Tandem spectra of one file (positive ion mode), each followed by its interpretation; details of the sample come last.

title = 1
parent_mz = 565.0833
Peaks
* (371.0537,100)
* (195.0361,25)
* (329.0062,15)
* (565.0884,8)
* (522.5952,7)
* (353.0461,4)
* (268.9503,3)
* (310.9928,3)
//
Ranked ion formulas (unconfirmed): C16H27N2O16P2+ (score 0.13, explains 88%). Retention 7.7 min.

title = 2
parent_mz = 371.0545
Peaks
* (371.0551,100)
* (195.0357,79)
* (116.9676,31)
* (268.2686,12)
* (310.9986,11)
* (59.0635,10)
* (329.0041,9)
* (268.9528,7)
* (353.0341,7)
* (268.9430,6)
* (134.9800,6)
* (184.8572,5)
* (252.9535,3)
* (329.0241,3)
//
Reads as metal adduct ion. This scan alone may not settle the call. Retention 7.8 min.

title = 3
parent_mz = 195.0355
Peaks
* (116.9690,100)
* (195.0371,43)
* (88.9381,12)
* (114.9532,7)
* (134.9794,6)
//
Reads as inorganic or metal-containing ion. Retention 7.6 min.

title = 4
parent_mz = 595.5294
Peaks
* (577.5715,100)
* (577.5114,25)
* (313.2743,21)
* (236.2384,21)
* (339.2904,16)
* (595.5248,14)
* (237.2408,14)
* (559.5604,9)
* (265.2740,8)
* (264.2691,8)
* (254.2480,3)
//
Ion formula probably C37H71O5+. Some main peaks are unassigned, so the spectrum may be mixed. Retention 8.1 min.

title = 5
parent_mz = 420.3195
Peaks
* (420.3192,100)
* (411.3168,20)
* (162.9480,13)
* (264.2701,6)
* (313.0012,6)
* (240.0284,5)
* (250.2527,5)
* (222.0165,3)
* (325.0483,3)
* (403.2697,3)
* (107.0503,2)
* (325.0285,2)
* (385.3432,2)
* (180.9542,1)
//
By mass alone: 107.0503 C7H7O+. Retention 8.3 min.

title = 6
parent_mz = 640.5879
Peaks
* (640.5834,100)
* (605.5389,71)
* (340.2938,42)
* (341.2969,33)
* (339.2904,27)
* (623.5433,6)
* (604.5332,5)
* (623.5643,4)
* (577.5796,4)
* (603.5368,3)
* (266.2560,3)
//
Ion formula C39H78NO5+; adduct and structure open. Retention 8.1 min.

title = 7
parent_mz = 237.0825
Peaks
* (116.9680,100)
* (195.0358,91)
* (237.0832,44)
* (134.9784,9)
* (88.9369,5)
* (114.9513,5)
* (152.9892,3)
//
Likely calcium adduct ion: CaC8H21O3S+. Retention 8.2 min.

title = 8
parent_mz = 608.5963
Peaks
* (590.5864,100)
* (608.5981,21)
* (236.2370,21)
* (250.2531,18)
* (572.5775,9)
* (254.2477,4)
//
Tentatively the lipid Cer 39:1;O2 (C39H77NO3, [M+H]+). Retention 8.3 min.
Peaks:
  608.5981 = C39H78NO3+ precursor
  590.5864 = C39H76NO2+ (H2O lost)
  572.5775 = C39H74NO+ (2 H2O lost)
  250.2531 = C17H32N+
  236.2370 = C16H30N+

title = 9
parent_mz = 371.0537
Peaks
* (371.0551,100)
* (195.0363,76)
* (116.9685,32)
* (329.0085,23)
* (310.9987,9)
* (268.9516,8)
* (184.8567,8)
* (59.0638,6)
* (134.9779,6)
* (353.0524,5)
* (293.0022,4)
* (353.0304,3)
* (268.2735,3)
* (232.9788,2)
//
Reads as metal adduct ion. Retention 8.4 min.

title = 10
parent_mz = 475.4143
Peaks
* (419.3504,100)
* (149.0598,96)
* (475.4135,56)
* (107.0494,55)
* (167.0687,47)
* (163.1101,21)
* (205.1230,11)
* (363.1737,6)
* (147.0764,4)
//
[M+H]+ of C31H54O3; a weak lead is octadecyl 3-(3-tert-butyl-4-hydroxyphenyl)propanoate, CCCCCCCCCCCCCCCCCCOC(=O)CCc1ccc(O)c(C(C)(C)C)c1 or something close to it. Likely class: Fatty Acyls. Retention 8.3 min.
Possible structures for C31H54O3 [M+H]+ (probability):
  octadecyl 3-(3-tert-butyl-4-hydroxyphenyl)propanoate, CCCCCCCCCCCCCCCCCCOC(=O)CCc1ccc(O)c(C(C)(C)C)c1, p=58%
  tetradecyl 3-(3,5-ditert-butyl-4-hydroxyphenyl)propanoate, CCCCCCCCCCCCCCOC(=O)CCc1cc(C(C)(C)C)c(O)c(C(C)(C)C)c1, p=6%
  octadecan-2-yl 3-(3-tert-butyl-4-hydroxyphenyl)propanoate, CCCCCCCCCCCCCCCCC(C)OC(=O)CCc1ccc(O)c(C(C)(C)C)c1, p=4%
  octadecyl 3-(2-tert-butyl-4-hydroxyphenyl)propanoate, CCCCCCCCCCCCCCCCCCOC(=O)CCc1ccc(O)cc1C(C)(C)C, p=4%
  none of these, p=28%
Peaks:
  475.4135 = C31H55O3+ precursor
  419.3504 = C27H47O3+ (C4H8 lost)
  205.1230 = C13H17O2+
  149.0598 = C9H9O2+
  107.0494 = C7H7O+

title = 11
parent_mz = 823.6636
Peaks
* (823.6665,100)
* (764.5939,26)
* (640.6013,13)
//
[M+Na]+ of SM 41:1;O2, C46H93N2O6P. Retention 8.2 min.
Peaks:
  823.6665 = C46H93N2NaO6P+ precursor
  764.5939 = C43H84NNaO6P+ (C3H9N lost)

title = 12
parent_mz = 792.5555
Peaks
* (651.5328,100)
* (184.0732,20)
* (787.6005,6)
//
Ion formula probably C45H79NO8P+. Retention 7.0 min.

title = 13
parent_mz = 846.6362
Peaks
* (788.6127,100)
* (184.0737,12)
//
Ion C50H89NO7P+, likely [M+H]+ of C50H88NO7P; structure open. Retention 7.4 min.
Peaks:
  788.6127 = C48H85O6P+•
  184.0737 = C5H15NO4P+

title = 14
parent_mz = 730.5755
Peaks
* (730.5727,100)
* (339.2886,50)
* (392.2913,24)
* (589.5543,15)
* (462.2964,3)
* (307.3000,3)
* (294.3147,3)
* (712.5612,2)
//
Tentatively the lipid PE O-36:2 (C41H80NO7P, [M+H]+). Retention 7.8 min.
Peaks:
  730.5727 = C41H81NO7P+ precursor
  589.5543 = C39H73O3+
  462.2964 = C23H45NO6P+
  392.2913 = C20H43NO4P+
  339.2886 = C21H39O3+
  307.3000 = C21H39O+
  294.3147 = C20H40N+

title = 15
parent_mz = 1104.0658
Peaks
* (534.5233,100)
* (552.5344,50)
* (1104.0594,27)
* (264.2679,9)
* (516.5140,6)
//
Ion formula probably C70H139N2O6+. Some main peaks are unassigned, so the spectrum may be mixed. Retention 7.3 min.

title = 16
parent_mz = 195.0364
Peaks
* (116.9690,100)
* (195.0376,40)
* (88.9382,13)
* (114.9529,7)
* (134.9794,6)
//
Reads as inorganic or metal-containing ion. Retention 8.4 min.

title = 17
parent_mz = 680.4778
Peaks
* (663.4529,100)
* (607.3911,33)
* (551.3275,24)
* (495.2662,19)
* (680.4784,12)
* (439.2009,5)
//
[M+NH4]+ of C42H63O4P; probably Tris(2,4-di-tert-butylphenyl)phosphate, CC(C)(C)c1ccc(OP(=O)(Oc2ccc(C(C)(C)C)cc2C(C)(C)C)Oc2ccc(C(C)(C)C)cc2C(C)(C)C)c(C(C)(C)C)c1 or a near isomer. Retention 7.7 min.
Possible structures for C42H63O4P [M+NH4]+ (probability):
  Tris(2,4-di-tert-butylphenyl)phosphate, CC(C)(C)c1ccc(OP(=O)(Oc2ccc(C(C)(C)C)cc2C(C)(C)C)Oc2ccc(C(C)(C)C)cc2C(C)(C)C)c(C(C)(C)C)c1, p=41%
  tris(3,5-ditert-butylphenyl) phosphate, CC(C)(C)c1cc(OP(=O)(Oc2cc(C(C)(C)C)cc(C(C)(C)C)c2)Oc2cc(C(C)(C)C)cc(C(C)(C)C)c2)cc(C(C)(C)C)c1, p=4%
  none of these, p=55%
Peaks:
  680.4784 = C42H67NO4P+ precursor
  663.4529 = C42H64O4P+ (NH3 lost)
  607.3911 = C38H56O4P+ (C4H11N lost)
  551.3275 = C34H48O4P+
  495.2662 = C30H40O4P+
  439.2009 = C26H32O4P+

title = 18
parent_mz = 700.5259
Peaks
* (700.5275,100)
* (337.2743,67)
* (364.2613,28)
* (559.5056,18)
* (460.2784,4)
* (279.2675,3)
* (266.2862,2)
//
Tentatively the lipid PE O-34:3 (C39H74NO7P, [M+H]+). Retention 6.9 min.
Peaks:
  700.5275 = C39H75NO7P+ precursor
  559.5056 = C37H67O3+
  337.2743 = C21H37O3+

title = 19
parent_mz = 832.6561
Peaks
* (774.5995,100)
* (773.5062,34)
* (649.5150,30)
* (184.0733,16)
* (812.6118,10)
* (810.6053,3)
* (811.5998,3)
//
Ion formula probably C50H91NO6P+. Another ion of the same compound would help confirm this. Retention 7.3 min.

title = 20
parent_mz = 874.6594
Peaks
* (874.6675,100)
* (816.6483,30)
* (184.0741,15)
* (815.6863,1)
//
Ion formula probably C52H93NO7P+. Retention 8.1 min.

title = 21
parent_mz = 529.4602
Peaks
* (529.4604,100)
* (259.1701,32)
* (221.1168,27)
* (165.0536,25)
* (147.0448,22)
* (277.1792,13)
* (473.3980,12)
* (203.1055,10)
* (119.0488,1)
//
[M+H]+ of C35H60O3; a weak lead is CCCCCCCCCCCCCCCCCCOC(=O)C=Cc1cc(C(C)(C)C)c(O)c(C(C)(C)C)c1 or something close to it. Retention 8.4 min.
Possible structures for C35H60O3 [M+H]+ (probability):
  CCCCCCCCCCCCCCCCCCOC(=O)C=Cc1cc(C(C)(C)C)c(O)c(C(C)(C)C)c1, p=69%
  none of these, p=31%
Peaks:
  529.4604 = C35H61O3+ precursor
  473.3980 = C31H53O3+ (C4H8 lost)
  277.1792 = C17H25O3+
  259.1701 = C17H23O2+
  221.1168 = C13H17O3+
  203.1055 = C13H15O2+
  165.0536 = C9H9O3+
  147.0448 = C9H7O2+

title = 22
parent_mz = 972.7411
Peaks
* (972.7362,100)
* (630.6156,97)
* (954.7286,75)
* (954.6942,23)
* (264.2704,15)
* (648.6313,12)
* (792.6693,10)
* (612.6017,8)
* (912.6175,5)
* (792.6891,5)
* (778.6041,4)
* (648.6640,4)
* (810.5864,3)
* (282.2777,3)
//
Tentatively the lipid Hex2Cer 42:2;O2 (C54H101NO13, [M+H]+). Retention 7.7 min.
Peaks:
  972.7362 = C54H102NO13+ precursor
  954.7286 = C54H100NO12+ (H2O lost)
  954.6942 = C54H98O13+•
  792.6693 = C48H90NO7+
  778.6041 = C42H84NO11+
  648.6313 = C42H82NO3+
  630.6156 = C42H80NO2+
  264.2704 = C18H34N+

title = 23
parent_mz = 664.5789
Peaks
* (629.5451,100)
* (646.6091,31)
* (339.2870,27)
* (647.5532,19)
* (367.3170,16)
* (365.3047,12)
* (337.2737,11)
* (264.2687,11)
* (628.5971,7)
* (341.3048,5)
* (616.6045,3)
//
Ion formula probably C39H79NNaO5+. Another ion of the same compound would help confirm this. Retention 8.3 min.
Peaks:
  367.3170 = C21H44NaO3+
  341.3048 = C21H41O3+
  339.2870 = C19H40NaO3+
  264.2687 = C18H34N+

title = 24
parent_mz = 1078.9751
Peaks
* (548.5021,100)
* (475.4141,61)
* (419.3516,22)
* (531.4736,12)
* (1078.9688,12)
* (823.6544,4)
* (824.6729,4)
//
Ion formula C70H128NO6+; adduct and structure open. Another ion of the same compound would help confirm this. Some main peaks are unassigned, so the spectrum may be mixed. Retention 8.3 min.

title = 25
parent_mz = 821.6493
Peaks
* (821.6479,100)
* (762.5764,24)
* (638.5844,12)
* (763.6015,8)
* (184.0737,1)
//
Likely the lipid SM 41:2;O2 (C46H91N2O6P, [M+Na]+). Retention 7.7 min.
Peaks:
  821.6479 = C46H91N2NaO6P+ precursor
  763.6015 = C44H85NaO6P+ (C2H6N2 lost)
  762.5764 = C43H82NNaO6P+ (C3H9N lost)

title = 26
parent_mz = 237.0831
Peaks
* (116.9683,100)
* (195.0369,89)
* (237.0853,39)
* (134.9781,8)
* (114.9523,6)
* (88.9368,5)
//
Likely calcium adduct ion: CaC8H21O3S+. Retention 7.8 min.

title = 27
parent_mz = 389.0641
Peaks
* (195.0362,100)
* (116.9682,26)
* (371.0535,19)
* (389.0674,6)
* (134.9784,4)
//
The ion at 195.0362 would be the monomer if this is a proton-bound dimer. Precursor loses H2O to 371.0535. Retention 7.7 min.

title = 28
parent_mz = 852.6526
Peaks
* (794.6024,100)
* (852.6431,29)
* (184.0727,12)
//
Ion C49H91NO8P+, likely [M+H]+ of C49H90NO8P; structure open. This scan alone may not settle the call. Retention 7.4 min.
Peaks:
  852.6431 = C49H91NO8P+ precursor
  794.6024 = C46H85NO7P+ (C3H6O lost)
  184.0727 = C5H15NO4P+

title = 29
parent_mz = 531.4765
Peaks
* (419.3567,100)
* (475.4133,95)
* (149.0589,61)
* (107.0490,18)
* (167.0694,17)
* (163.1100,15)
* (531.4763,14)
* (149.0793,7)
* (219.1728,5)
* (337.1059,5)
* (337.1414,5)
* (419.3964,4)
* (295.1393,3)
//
Ion formula probably C35H63O3+. This scan alone may not settle the call. Retention 8.3 min.
Peaks:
  531.4763 = C35H63O3+ precursor
  475.4133 = C31H55O3+ (C4H8 lost)
  167.0694 = C9H11O3+
  149.0589 = C9H9O2+
  107.0490 = C7H7O+

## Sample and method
Species: Homo sapiens
Study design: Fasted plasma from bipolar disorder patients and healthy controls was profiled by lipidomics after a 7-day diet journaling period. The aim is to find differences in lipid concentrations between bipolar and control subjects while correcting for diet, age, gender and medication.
Clinical group: bipolar disorder (type I)
Material: fasted plasma
Method: positive mode QTOF
Project: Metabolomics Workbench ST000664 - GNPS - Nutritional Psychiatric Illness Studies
